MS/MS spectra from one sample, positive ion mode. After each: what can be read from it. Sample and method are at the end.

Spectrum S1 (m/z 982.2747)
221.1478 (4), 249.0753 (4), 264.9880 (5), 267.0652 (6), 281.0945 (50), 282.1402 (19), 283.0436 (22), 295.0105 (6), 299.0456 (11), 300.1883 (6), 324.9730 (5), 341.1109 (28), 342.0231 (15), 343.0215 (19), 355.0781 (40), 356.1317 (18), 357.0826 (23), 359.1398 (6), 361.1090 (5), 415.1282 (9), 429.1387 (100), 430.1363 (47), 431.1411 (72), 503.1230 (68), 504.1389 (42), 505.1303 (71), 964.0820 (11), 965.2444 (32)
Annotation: Tentative composition C43H52NO25+. This scan alone may not settle the call. (p = 0.67). Eluted at 24.8 min.

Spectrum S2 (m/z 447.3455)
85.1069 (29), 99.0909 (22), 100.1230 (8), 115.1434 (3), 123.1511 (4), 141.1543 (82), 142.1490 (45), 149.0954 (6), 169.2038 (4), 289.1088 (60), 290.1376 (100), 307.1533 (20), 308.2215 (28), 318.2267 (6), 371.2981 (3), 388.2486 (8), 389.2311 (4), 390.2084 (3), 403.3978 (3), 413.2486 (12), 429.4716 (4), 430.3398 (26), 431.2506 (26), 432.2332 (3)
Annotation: Tentative composition C28H47O4+. This scan alone may not settle the call. Some main peaks are unassigned, so the spectrum may be mixed. Eluted at 24.9 min.

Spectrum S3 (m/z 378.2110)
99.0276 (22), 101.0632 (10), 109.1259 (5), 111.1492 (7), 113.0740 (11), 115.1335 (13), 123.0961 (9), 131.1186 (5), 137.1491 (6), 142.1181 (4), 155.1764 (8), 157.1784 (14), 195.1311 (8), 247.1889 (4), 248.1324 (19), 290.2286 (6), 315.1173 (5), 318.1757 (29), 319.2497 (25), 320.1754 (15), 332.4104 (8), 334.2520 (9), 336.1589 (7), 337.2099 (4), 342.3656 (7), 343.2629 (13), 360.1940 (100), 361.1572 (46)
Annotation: Tentative composition C17H32NO8+. This scan alone may not settle the call. Eluted at 24.9 min.

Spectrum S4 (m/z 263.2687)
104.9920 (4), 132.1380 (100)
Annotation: Tentative composition C14H35N2O2+. (p = 0.74). Eluted at 25.0 min.

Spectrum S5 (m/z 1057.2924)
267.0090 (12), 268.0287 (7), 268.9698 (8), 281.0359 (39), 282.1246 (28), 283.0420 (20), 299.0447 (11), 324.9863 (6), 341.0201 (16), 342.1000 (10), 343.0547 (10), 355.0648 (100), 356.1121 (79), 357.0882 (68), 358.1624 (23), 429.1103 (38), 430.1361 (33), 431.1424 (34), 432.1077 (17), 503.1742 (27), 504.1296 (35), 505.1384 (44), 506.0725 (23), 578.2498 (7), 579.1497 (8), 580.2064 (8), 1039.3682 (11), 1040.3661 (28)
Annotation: Reads as siloxane background ion. This scan alone may not settle the call. (p = 0.93). Eluted at 25.1 min.

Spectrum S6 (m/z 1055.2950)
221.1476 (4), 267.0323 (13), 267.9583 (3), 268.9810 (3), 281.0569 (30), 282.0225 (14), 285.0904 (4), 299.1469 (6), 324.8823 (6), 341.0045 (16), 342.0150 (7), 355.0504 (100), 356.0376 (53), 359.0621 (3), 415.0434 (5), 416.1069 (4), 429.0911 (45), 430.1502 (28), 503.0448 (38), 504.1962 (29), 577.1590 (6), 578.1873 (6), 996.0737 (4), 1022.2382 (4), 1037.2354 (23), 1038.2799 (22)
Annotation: Reads as siloxane background ion. This scan alone may not settle the call. (p = 0.93). Eluted at 25.3 min.

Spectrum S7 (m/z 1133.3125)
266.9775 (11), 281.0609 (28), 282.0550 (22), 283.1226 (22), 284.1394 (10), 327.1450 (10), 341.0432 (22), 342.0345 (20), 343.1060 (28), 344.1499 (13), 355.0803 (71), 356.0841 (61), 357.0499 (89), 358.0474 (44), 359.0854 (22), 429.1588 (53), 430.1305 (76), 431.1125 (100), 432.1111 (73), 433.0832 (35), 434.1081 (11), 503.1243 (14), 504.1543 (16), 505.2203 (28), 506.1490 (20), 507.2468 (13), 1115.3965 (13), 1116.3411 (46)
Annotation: Reads as siloxane background ion. This scan alone may not settle the call. (p = 0.93). Eluted at 25.5 min.

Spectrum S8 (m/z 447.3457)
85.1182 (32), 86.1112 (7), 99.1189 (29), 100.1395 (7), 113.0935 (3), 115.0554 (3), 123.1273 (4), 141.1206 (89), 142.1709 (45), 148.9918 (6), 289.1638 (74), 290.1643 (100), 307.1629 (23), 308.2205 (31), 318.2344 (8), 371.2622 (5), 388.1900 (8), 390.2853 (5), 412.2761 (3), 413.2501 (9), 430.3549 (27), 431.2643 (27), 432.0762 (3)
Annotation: Tentative composition C28H47O4+. This scan alone may not settle the call. Some main peaks are unassigned, so the spectrum may be mixed. Eluted at 25.7 min.

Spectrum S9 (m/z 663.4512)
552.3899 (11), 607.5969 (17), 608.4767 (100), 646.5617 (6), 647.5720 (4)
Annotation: Composition C42H64O4P+; not identified further. This scan alone may not settle the call. Eluted at 25.8 min.

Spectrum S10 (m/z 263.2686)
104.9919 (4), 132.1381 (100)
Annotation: Tentative composition C14H35N2O2+. (p = 0.74). Eluted at 25.8 min.

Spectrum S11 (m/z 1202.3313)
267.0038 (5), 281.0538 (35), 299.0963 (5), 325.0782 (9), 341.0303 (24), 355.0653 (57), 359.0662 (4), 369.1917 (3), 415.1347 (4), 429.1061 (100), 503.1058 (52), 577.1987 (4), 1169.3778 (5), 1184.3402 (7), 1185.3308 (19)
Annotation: Reads as siloxane background ion. This scan alone may not settle the call. (p = 0.93). Eluted at 25.9 min.

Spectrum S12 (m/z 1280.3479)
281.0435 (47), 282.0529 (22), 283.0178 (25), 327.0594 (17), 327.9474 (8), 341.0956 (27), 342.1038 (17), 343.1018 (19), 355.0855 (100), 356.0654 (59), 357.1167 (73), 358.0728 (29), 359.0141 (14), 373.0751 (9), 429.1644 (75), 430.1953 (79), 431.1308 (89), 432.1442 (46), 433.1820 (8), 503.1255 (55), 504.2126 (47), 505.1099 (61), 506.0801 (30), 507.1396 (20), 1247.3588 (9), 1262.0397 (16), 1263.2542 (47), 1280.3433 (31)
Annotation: Reads as siloxane background ion. This scan alone may not settle the call. (p = 0.92). Eluted at 26.2 min.

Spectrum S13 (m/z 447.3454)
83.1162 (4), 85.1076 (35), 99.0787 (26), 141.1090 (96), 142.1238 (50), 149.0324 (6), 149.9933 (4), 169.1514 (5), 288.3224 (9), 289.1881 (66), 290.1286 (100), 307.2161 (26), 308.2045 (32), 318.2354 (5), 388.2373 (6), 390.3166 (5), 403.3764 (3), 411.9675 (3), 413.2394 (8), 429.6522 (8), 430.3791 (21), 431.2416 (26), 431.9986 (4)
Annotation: Tentative composition C28H47O4+. This scan alone may not settle the call. Some main peaks are unassigned, so the spectrum may be mixed. Eluted at 26.3 min.

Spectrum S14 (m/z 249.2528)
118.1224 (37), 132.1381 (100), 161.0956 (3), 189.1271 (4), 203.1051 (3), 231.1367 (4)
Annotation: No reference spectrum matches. Formula: undetermined. Low-mass fragments fit 132.1381 C7H18NO+, 118.1224 C6H16NO+. Eluted at 26.3 min.

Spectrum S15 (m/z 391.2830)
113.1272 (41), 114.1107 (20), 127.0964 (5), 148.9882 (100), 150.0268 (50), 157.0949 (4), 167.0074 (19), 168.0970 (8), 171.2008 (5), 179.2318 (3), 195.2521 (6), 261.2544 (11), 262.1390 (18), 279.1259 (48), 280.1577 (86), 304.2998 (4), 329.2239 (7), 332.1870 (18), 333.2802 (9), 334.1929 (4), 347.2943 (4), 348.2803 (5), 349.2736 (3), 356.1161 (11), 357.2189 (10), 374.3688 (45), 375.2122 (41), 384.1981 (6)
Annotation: Tentative composition C24H39O4+. This scan alone may not settle the call. Some main peaks are unassigned, so the spectrum may be mixed. Eluted at 26.3 min.

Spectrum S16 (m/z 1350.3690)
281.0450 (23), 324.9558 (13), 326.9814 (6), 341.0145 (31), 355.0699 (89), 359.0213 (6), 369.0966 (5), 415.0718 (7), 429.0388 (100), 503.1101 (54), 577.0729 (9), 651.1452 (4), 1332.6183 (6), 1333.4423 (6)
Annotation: Reads as siloxane background ion. This scan alone may not settle the call. (p = 0.93). Eluted at 26.4 min.

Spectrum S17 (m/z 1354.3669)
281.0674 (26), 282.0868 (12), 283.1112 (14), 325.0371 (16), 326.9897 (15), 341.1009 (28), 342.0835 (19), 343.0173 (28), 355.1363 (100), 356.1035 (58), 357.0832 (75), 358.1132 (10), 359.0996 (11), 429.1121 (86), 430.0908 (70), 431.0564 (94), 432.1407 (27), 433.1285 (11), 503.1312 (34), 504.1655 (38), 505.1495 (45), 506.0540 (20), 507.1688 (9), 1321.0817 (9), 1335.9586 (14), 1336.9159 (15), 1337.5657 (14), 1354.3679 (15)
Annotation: Reads as siloxane background ion. This scan alone may not settle the call. (p = 0.93). Eluted at 26.5 min.

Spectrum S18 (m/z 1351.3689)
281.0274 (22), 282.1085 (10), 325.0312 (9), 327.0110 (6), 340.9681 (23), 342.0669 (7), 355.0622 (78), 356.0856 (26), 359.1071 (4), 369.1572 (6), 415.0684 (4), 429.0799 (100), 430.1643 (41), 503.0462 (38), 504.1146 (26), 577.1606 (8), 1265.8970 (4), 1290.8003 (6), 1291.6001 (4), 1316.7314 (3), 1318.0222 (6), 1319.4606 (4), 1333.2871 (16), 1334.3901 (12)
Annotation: Reads as siloxane background ion. This scan alone may not settle the call. (p = 0.93). Eluted at 26.6 min.

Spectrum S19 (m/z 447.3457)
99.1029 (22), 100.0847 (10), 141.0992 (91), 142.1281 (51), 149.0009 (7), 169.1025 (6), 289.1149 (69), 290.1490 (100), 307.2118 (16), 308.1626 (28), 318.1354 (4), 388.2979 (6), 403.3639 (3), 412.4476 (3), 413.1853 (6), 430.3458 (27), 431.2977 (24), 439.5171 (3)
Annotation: Tentative composition C28H47O4+. This scan alone may not settle the call. Some main peaks are unassigned, so the spectrum may be mixed. Eluted at 26.6 min.

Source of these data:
Acquired on: LTQ Velos ETD
Sample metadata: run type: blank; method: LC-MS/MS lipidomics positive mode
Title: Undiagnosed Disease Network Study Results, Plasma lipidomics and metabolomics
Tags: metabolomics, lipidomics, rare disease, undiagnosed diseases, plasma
